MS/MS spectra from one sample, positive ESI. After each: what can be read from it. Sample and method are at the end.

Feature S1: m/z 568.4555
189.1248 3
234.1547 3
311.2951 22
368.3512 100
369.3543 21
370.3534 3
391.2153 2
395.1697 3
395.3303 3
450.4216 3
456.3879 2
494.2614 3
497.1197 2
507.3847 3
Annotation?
Ion C33H62NO6+, likely [M+H]+ of C33H61NO6; structure open. This scan alone may not settle the call. Elutes at 8.2 min.
Peak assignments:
  368.3512 C23H46NO2+
  311.2951 C20H39O2+
Ranked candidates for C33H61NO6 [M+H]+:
  CCCCCCCCCCCCCCCCCC(=O)OCCN1C(C)(C)CC(OC(=O)CCC(=O)O)CC1(C)C (in silico): 15%
  other: 85%

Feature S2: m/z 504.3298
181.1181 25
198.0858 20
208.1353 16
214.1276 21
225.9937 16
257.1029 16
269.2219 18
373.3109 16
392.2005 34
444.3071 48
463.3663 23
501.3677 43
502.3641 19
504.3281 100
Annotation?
Best ion formula, uncertain: C27H47NNaO6+. This scan alone may not settle the call. Elutes at 8.3 min.

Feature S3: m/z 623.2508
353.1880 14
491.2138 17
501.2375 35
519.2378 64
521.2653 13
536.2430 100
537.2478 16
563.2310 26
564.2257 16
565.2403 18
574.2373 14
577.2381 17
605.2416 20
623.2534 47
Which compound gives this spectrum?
Mass differences fit H2O to 605.2416, C2H4O2 to 563.2310. Elutes at 8.3 min.

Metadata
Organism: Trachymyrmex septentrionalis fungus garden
MS platform: maXis
Study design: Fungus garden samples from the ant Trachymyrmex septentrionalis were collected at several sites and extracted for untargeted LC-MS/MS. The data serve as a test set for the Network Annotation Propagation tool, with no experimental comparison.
Material: fungus garden
Extract: dichloromethane/methanol
Method: C18 reversed phase, ESI, maXis Q-TOF
Title: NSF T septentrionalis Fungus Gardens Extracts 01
